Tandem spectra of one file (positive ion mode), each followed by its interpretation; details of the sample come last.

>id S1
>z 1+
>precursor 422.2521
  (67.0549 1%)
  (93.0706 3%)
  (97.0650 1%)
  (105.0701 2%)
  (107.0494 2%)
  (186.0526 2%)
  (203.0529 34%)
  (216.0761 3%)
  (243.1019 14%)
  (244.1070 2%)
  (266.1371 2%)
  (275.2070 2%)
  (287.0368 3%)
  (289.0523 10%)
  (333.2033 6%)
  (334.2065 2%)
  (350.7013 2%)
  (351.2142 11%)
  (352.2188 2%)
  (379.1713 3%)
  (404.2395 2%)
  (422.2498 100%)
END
Low-mass fragments fit 105.0701 C8H9+, 93.0706 C7H9+. No confident formula. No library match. Eluted at 13.9 min.

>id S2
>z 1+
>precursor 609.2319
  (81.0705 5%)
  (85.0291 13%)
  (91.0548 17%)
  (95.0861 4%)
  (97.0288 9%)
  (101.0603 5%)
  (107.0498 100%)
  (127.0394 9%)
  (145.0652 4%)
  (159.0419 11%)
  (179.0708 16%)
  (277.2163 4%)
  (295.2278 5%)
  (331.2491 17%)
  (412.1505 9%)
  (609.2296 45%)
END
Tentative composition C31H38NaO11+. Eluted at 13.8 min.
Annotated peaks: m/z 81.0705 C6H9+ | m/z 85.0291 C4H5O2+ | m/z 91.0548 C7H7+ | m/z 95.0861 C7H11+ | m/z 97.0288 C5H5O2+ | m/z 101.0603 C5H9O2+ | m/z 107.0498 C7H7O+ | m/z 127.0394 C6H7O3+ | m/z 145.0652 C10H9O+ | m/z 159.0419 C8H8NaO2+ | m/z 179.0708 C10H11O3+ | m/z 277.2163 C16H30NaO2+ | m/z 295.2278 C18H31O3+ | m/z 609.2296 C31H38NaO11+ precursor

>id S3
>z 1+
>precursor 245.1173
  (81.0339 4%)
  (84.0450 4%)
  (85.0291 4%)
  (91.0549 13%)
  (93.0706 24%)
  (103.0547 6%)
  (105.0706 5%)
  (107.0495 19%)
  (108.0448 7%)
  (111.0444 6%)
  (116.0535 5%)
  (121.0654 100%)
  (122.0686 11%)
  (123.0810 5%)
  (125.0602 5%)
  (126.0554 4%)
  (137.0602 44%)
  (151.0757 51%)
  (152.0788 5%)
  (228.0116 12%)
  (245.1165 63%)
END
Low-mass fragments fit 121.0654 C8H9O+, 111.0444 C6H7O2+, 108.0448 C6H6NO+, 107.0495 C7H7O+, 103.0547 C8H7+, 93.0706 C7H9+, 91.0549 C7H7+. No confident formula. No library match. Eluted at 13.9 min.

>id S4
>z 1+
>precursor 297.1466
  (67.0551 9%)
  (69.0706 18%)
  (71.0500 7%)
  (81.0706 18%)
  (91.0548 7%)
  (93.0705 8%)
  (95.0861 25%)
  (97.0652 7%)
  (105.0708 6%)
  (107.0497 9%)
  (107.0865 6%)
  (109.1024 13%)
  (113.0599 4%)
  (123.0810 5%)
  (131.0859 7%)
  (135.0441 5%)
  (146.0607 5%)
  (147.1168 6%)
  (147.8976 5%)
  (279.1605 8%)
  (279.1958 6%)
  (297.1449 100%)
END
Low-mass fragments fit 131.0859 C10H11+, 123.0810 C8H11O+, 113.0599 C6H9O2+, 107.0865 C8H11+, 107.0497 C7H7O+, 105.0708 C8H9+, 97.0652 C6H9O+, 95.0861 C7H11+, 93.0705 C7H9+, 91.0548 C7H7+, 81.0706 C6H9+, 69.0706 C5H9+, 67.0551 C5H7+. Commonly read as 91.0548 (benzyl or tropylium), though other structures fit. Ranked ion formulas (unconfirmed): C12H26O6P+ (65% of fragment height). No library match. Eluted at 13.9 min.

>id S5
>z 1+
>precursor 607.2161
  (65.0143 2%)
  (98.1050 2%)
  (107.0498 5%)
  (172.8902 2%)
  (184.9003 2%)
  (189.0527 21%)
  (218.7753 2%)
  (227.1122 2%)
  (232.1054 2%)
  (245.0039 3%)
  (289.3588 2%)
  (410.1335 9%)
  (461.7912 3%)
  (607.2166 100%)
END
Likely formula C31H36O11 ([M+Na]+, ion C31H36NaO11+). This scan alone may not settle the call. Eluted at 13.9 min.
Annotated peaks: m/z 107.0498 C7H7O+ | m/z 189.0527 C9H10NaO3+ | m/z 607.2166 C31H36NaO11+ precursor

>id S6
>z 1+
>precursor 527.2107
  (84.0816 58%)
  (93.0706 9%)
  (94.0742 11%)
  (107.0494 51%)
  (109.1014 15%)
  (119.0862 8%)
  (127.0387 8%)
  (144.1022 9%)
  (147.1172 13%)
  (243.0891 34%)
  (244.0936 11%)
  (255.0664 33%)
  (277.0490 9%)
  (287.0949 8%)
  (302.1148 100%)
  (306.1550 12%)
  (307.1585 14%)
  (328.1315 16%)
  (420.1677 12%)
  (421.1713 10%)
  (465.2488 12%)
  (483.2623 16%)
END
Low-mass fragments fit 147.1172 C11H15+, 119.0862 C9H11+, 109.1014 C8H13+, 107.0494 C7H7O+, 93.0706 C7H9+, 84.0816 C5H10N+. Commonly read as 84.0816 (lysine or pipecolate immonium), though other structures fit. No confident formula. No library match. Eluted at 13.8 min.

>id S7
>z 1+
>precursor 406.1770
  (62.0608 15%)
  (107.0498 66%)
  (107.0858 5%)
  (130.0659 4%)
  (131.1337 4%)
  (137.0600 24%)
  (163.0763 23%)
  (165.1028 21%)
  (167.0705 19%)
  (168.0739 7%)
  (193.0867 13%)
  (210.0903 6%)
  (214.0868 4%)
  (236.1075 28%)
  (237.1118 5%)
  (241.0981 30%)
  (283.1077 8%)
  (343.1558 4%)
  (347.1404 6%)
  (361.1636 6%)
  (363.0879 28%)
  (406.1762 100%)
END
Likely formula C23H23N3O4 ([M+H]+, ion C23H24N3O4+). Eluted at 13.8 min.
Annotated peaks: m/z 62.0608 C2H8NO+ | m/z 107.0498 C7H7O+ | m/z 107.0858 C8H11+ | m/z 130.0659 C9H8N+ | m/z 137.0600 C8H9O2+ | m/z 163.0763 C10H11O2+ | m/z 165.1028 C9H13N2O+ | m/z 167.0705 C9H11O3+ | m/z 193.0867 C11H13O3+ | m/z 214.0868 C13H12NO2+ (loss of C10H12N2O2) | m/z 236.1075 C16H14NO+ (loss of C7H10N2O3) | m/z 241.0981 C14H13N2O2+ (loss of C9H11NO2) | m/z 347.1404 C21H19N2O3+ (loss of C2H5NO) | m/z 406.1762 C23H24N3O4+ precursor

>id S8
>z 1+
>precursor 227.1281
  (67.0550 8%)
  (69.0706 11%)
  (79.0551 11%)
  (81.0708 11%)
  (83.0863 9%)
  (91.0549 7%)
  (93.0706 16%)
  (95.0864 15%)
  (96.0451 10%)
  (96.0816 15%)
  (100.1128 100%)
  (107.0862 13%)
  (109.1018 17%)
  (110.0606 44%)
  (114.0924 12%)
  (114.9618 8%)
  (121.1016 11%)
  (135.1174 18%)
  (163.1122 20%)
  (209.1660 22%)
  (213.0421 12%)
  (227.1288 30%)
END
Tentative composition C12H19O4+. Eluted at 13.9 min.

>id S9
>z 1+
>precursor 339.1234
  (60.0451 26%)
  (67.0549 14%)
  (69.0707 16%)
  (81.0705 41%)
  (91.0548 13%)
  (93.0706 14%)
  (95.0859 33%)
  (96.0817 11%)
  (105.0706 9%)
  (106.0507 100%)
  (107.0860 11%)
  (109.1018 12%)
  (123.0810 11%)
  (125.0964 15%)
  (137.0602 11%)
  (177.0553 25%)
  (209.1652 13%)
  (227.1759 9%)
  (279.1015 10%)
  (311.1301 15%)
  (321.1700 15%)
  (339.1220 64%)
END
Ion formula C20H19O5+; adduct and structure open. Another ion of the same compound would help confirm this. Eluted at 13.9 min.
Annotated peaks: m/z 67.0549 C5H7+ | m/z 69.0707 C5H9+ | m/z 81.0705 C6H9+ | m/z 91.0548 C7H7+ | m/z 93.0706 C7H9+ | m/z 95.0859 C7H11+ | m/z 105.0706 C8H9+ | m/z 107.0860 C8H11+ | m/z 109.1018 C8H13+ | m/z 123.0810 C8H11O+ | m/z 125.0964 C8H13O+ | m/z 137.0602 C8H9O2+ | m/z 177.0553 C10H9O3+ (loss of C10H10O2) | m/z 311.1301 C19H19O4+ (loss of CO) | m/z 339.1220 C20H19O5+ precursor

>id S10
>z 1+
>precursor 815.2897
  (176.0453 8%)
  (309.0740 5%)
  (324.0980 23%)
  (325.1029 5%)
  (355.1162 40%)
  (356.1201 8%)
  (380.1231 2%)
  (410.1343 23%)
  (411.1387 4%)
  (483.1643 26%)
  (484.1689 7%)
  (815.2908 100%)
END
Tentative composition C42H48NaO15+. Eluted at 13.8 min.
Annotated peaks: m/z 176.0453 C8H9NaO3+• | m/z 324.0980 C17H17NaO5+• | m/z 355.1162 C18H20NaO6+ | m/z 483.1643 C24H28NaO9+ | m/z 815.2908 C42H48NaO15+ precursor

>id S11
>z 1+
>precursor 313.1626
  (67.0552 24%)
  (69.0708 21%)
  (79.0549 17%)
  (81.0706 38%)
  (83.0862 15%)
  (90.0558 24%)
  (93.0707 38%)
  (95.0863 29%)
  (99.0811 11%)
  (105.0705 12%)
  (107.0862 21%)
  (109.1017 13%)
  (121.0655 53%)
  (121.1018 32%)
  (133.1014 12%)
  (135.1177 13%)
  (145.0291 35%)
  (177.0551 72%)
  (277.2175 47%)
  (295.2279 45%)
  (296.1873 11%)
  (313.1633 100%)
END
Tentative composition C14H26NaO6+. Eluted at 13.8 min.
Annotated peaks: m/z 67.0552 C5H7+ | m/z 69.0708 C5H9+ | m/z 79.0549 C6H7+ | m/z 81.0706 C6H9+ | m/z 83.0862 C6H11+ | m/z 93.0707 C7H9+ | m/z 95.0863 C7H11+ | m/z 99.0811 C6H11O+ | m/z 105.0705 C8H9+ | m/z 107.0862 C8H11+ | m/z 109.1017 C8H13+ | m/z 121.0655 C8H9O+ (loss of C6H17NaO5) | m/z 121.1018 C9H13+ (loss of C5H13NaO6) | m/z 133.1014 C10H13+ (loss of C4H13NaO6) | m/z 135.1177 C10H15+ (loss of C4H11NaO6) | m/z 313.1633 C14H26NaO6+ precursor

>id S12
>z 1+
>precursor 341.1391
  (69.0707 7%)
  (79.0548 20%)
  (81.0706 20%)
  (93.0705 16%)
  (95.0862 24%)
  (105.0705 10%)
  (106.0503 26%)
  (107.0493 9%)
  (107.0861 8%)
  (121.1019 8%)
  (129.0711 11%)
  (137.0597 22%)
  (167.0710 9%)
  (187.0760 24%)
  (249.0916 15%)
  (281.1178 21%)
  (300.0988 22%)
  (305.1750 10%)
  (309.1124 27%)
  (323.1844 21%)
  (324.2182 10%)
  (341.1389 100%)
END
Ion formula C20H21O5+; adduct and structure open. Eluted at 13.8 min.
Annotated peaks: m/z 69.0707 C5H9+ | m/z 79.0548 C6H7+ | m/z 81.0706 C6H9+ | m/z 93.0705 C7H9+ | m/z 95.0862 C7H11+ | m/z 105.0705 C8H9+ | m/z 107.0493 C7H7O+ | m/z 107.0861 C8H11+ | m/z 121.1019 C9H13+ | m/z 129.0711 C10H9+ | m/z 137.0597 C8H9O2+ | m/z 167.0710 C9H11O3+ (loss of C11H10O2) | m/z 187.0760 C12H11O2+ (loss of C8H10O3) | m/z 249.0916 C17H13O2+ (loss of C3H8O3) | m/z 281.1178 C18H17O3+ (loss of C2H4O2) | m/z 341.1389 C20H21O5+ precursor

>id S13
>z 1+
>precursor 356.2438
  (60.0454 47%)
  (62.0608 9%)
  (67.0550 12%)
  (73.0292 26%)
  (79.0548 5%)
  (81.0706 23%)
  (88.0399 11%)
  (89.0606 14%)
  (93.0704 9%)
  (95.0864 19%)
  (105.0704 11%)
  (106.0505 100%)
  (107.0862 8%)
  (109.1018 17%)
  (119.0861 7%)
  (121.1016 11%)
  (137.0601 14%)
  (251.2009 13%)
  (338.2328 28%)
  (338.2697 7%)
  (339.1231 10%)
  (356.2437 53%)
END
Likely formula C19H33NO5 ([M+H]+, ion C19H34NO5+). Likely class: Carboxylic acids and derivatives. Eluted at 13.9 min.
Annotated peaks: m/z 60.0454 C2H6NO+ | m/z 62.0608 C2H8NO+ | m/z 67.0550 C5H7+ | m/z 73.0292 C3H5O2+ | m/z 79.0548 C6H7+ | m/z 81.0706 C6H9+ | m/z 88.0399 C3H6NO2+ | m/z 93.0704 C7H9+ | m/z 95.0864 C7H11+ | m/z 105.0704 C8H9+ | m/z 106.0505 C3H8NO3+ | m/z 107.0862 C8H11+ | m/z 109.1018 C8H13+ | m/z 119.0861 C9H11+ | m/z 121.1016 C9H13+ | m/z 137.0601 C8H9O2+ | m/z 356.2437 C19H34NO5+ precursor

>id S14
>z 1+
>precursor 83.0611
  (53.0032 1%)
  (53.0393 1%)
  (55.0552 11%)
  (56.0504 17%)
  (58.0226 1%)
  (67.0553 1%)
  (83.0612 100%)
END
Mass differences fit HCN to 56.0504. Low-mass fragments fit 53.0393 C4H5+. No confident formula. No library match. Eluted at 13.8 min.

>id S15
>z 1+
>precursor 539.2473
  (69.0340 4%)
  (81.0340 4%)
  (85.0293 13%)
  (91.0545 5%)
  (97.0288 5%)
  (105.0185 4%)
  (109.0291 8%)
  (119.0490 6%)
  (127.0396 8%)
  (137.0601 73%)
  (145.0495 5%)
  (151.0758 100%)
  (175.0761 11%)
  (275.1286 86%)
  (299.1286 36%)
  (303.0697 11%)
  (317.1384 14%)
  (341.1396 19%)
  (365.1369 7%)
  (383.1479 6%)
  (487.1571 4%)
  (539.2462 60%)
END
Low-mass fragments fit 127.0396 C6H7O3+, 109.0291 C6H5O2+, 85.0293 C4H5O2+. Ranked ion formulas (unconfirmed): C31H39O6S+ (85% of fragment height). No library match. Eluted at 13.8 min.

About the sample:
Organism: Cyrtopodium glutiniferum
MS platform: Q Exactive Plus
Preparation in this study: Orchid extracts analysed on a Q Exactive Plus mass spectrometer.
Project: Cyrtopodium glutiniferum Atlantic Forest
